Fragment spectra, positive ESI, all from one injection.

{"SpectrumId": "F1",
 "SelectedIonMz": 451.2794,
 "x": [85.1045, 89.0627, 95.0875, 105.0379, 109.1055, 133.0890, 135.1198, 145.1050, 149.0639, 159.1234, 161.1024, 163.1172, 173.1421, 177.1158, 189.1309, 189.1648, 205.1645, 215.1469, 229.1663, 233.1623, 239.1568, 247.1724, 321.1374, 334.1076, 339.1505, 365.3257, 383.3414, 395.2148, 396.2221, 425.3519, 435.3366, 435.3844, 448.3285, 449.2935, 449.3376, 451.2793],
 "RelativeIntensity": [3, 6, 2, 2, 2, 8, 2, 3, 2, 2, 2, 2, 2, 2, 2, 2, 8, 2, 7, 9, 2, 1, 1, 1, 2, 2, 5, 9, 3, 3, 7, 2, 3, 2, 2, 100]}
Losses from the precursor: C4H8 to 395.2148. Small ions: 95.0875 C7H11+. No formula scored well. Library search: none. It comes off at 7.9 min.

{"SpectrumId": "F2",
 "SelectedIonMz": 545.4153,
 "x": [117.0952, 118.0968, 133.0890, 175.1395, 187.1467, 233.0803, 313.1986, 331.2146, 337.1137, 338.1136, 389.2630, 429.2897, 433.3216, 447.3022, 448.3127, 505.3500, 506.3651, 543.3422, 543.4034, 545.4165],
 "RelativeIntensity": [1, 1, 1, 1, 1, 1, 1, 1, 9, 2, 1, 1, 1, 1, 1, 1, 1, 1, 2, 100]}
Best ion formula, uncertain: C32H58NaO5+. Another ion of the same compound would help confirm this. It comes off at 8.0 min.

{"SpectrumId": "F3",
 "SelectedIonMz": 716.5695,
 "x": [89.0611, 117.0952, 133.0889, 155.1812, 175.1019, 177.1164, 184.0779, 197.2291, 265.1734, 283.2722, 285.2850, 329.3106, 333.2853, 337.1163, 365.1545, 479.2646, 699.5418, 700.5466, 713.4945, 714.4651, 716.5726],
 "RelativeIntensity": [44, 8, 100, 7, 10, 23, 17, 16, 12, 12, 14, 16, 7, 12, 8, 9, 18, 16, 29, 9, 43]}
Ion C40H78NO9+, likely [M+H]+ of C40H77NO9; structure open. This scan alone may not settle the call. It comes off at 8.0 min.
Annotated peaks: m/z 155.1812 C11H23+; m/z 184.0779 C12H10NO+; m/z 197.2291 C14H29+; m/z 699.5418 C40H75O9+ loss of NH3; m/z 716.5726 C40H78NO9+ (precursor)

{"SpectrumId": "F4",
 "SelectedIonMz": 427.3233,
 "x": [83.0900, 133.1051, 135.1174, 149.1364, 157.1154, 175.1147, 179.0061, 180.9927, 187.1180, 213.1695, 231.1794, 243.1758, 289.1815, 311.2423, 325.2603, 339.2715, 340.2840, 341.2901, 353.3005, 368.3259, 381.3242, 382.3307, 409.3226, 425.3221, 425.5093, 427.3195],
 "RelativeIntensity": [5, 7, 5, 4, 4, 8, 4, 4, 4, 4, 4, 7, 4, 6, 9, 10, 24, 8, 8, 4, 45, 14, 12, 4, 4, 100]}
Best ion formula, uncertain: C28H43O3+. This scan alone may not settle the call. It comes off at 8.1 min.

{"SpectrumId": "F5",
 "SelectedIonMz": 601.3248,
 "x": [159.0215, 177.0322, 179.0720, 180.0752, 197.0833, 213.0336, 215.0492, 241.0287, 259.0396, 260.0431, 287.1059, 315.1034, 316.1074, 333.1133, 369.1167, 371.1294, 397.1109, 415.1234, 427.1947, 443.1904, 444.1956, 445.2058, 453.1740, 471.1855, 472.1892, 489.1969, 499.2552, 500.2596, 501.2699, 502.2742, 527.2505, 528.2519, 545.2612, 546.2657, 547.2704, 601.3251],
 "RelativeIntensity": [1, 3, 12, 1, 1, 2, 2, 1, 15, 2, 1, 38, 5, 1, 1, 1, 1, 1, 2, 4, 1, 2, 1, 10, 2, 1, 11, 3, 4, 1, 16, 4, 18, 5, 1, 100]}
Losses from the precursor: C4H8 to 545.2612. Ranked ion formulas (unconfirmed): C30H49O12+ (97% of fragment height). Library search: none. It comes off at 8.3 min.

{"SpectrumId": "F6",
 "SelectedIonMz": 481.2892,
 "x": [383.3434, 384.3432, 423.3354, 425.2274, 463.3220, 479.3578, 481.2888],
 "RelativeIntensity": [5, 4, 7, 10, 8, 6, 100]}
Best ion formula, uncertain: C32H37N2O2+. This scan alone may not settle the call. It comes off at 8.3 min.

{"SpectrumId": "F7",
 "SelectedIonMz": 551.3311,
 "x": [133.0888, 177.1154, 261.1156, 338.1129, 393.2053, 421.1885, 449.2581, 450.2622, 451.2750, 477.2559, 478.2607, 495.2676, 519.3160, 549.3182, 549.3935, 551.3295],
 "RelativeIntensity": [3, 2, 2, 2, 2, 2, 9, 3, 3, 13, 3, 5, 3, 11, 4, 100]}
Ion C33H44FN2O4+, likely [M+H]+ of C33H43FN2O4; structure open. This scan alone may not settle the call. It comes off at 8.5 min.
Annotated peaks: m/z 393.2053 C25H29O4+; m/z 421.1885 C25H26FN2O3+; m/z 477.2559 C29H34FN2O3+ loss of C4H10O; m/z 495.2676 C29H36FN2O4+ loss of C4H8; m/z 551.3295 C33H44FN2O4+ (precursor)
Structure candidates for C33H43FN2O4 [M+H]+, most likely first: Cc1nc2c(cc(C3CCC(C)(C)CC3)n2C)c(-c2cc(F)c3c(c2C)CCCO3)c1C(OC(C)(C)C)C(=O)O (27%); something else (73%)

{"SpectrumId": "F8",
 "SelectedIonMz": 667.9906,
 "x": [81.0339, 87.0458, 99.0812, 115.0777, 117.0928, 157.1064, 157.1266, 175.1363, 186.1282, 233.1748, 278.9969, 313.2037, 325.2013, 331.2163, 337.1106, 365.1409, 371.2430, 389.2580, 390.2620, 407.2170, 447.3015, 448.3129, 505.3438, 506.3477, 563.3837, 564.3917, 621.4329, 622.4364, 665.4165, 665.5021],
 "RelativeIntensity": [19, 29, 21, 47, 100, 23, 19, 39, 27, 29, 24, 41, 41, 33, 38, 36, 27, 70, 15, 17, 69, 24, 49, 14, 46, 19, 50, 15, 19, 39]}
Small ions: 117.0928 C6H13O2+, 87.0458 C4H7O2+. No formula scored well. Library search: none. It comes off at 8.9 min.

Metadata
Organism: Homo sapiens
Mass spectrometer: maXis
Study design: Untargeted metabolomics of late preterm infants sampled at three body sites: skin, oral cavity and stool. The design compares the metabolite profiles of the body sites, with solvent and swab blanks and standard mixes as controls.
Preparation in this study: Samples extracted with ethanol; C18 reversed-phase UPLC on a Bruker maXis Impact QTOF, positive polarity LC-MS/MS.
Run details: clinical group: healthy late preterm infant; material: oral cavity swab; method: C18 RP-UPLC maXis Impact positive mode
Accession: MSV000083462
